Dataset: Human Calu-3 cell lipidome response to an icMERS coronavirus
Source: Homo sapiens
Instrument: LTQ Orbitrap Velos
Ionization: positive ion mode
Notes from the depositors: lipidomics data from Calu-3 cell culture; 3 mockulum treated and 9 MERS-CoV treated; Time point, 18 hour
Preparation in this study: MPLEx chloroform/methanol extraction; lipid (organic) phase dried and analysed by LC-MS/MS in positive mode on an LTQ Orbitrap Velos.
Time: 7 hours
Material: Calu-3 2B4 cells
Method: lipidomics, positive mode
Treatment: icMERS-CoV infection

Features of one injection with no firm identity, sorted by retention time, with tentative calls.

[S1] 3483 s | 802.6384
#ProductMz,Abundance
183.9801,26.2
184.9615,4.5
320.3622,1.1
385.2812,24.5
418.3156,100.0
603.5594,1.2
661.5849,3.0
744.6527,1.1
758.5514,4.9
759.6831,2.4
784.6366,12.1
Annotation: Tentatively the lipid HexCer 39:1;O4 (C45H87NO10, [M+H]+).
Peaks: 418.3156: C22H44NO6+

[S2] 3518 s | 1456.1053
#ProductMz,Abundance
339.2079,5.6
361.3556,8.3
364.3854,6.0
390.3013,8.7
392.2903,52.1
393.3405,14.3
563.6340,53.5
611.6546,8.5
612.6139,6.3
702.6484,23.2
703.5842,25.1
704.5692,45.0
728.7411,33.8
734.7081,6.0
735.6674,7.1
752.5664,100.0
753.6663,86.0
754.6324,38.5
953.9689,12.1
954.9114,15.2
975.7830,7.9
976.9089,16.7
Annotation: The ion is C82H157N2O14P2+. This ion alone may not settle the call. Much of the strong signal is not assigned to this ion.

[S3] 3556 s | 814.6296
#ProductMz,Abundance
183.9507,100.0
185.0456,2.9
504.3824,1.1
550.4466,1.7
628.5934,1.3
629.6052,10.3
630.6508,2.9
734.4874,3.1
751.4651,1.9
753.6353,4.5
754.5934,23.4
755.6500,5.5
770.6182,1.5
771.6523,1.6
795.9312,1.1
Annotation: Ion formula probably C46H89NO8P+. This ion alone may not settle the call. Much of the strong signal is not assigned to this ion.

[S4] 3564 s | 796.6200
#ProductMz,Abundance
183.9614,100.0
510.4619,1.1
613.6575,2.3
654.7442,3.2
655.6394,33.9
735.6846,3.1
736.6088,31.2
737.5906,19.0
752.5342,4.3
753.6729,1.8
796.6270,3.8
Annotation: Ion formula probably C46H87NO7P+. Much of the strong signal is not assigned to this ion.

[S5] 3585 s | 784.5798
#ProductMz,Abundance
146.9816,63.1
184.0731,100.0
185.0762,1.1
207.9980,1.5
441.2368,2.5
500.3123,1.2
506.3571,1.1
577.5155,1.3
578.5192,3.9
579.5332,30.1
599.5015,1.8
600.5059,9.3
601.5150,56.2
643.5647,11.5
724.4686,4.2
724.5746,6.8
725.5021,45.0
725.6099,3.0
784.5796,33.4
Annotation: Ion formula probably C42H84NNaO8P+.
Peaks: 146.9816: C2H5NaO4P+; 600.5059: C33H72NNaO4P+; 601.5150: C37H70NaO4+; 643.5647: C40H76NaO4+; 784.5796: C42H84NNaO8P+ (precursor)

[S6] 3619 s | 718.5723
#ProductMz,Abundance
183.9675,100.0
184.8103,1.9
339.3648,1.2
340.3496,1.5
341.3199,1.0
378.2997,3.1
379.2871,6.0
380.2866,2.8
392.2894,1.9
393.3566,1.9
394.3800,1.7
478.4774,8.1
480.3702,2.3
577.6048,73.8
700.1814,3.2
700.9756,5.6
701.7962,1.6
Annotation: The ion is C40H81NO7P+. This scan alone may not settle the call. Much of the strong signal is not assigned to this ion.

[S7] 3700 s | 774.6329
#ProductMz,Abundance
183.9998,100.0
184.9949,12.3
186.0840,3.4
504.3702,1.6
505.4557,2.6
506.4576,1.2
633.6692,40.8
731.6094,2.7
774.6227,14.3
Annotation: Tentatively the lipid PC O-36:1 (C44H88NO7P, [M+H]+). This scan alone may not settle the call.
Peaks: 183.9998: C3H7NO6P+

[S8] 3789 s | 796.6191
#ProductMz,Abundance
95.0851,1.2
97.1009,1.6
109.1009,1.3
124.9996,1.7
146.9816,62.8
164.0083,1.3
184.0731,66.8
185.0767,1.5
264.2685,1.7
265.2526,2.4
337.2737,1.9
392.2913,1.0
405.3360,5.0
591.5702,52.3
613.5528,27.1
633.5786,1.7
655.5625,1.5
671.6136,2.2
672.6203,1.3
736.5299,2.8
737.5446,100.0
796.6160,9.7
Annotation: Ion formula probably C44H88NNaO7P+.
Peaks: 146.9816: C2H5NaO4P+; 405.3360: C26H45O3+; 737.5446: C41H79NaO7P+ loss of C3H9N; 796.6160: C44H88NNaO7P+ (precursor)

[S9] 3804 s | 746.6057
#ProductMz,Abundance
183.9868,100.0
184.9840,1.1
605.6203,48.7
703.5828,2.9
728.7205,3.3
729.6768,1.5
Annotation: Ranked ion formulas (unconfirmed): C42H85NO7P+ (score 0.36, explains 87%). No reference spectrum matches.

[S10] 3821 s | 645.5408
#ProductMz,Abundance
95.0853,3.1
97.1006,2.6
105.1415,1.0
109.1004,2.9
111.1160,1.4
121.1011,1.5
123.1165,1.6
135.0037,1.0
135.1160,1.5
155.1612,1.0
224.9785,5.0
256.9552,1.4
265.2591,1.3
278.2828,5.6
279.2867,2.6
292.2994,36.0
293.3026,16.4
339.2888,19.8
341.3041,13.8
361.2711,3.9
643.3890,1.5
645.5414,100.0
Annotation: The ion is C39H74NaO5+.

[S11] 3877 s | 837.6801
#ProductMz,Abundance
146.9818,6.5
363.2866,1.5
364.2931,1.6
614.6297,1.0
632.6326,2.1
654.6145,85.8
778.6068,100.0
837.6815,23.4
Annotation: Likely the lipid SM 42:1;O2 (C47H95N2O6P, [M+Na]+).
Peaks: 146.9818: C2H5NaO4P+; 778.6068: C44H86NNaO6P+ loss of C3H9N; 837.6815: C47H95N2NaO6P+ (precursor)

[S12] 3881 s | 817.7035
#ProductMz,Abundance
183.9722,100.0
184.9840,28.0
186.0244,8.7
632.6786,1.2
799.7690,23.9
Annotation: Ion formula probably C47H96N2O6P+. The selected precursor is its M+2 isotope peak.

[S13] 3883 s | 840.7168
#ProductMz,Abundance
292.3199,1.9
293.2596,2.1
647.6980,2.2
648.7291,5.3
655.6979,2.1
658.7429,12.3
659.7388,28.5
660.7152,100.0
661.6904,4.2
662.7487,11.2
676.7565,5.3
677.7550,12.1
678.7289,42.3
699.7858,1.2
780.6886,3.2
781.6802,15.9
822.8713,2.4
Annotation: Tentatively the lipid HexCer 44:2;O2 (C50H95NO8, [M+H]+). The selected precursor is its M+2 isotope peak.

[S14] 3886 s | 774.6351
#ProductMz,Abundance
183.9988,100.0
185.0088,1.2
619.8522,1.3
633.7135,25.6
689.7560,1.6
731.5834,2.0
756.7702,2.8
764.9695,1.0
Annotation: Ion formula probably C44H89NO7P+.

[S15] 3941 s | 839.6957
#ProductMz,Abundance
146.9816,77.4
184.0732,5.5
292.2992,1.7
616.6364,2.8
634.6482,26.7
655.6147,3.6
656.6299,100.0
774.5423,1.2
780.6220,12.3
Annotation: C47H97N2NaO6P+; most likely C47H97N2O6P as [M+Na]+. No structure assigned.
Peaks: 146.9816: C2H5NaO4P+; 634.6482: C42H84NO2+; 780.6220: C44H88NNaO6P+ loss of C3H9N
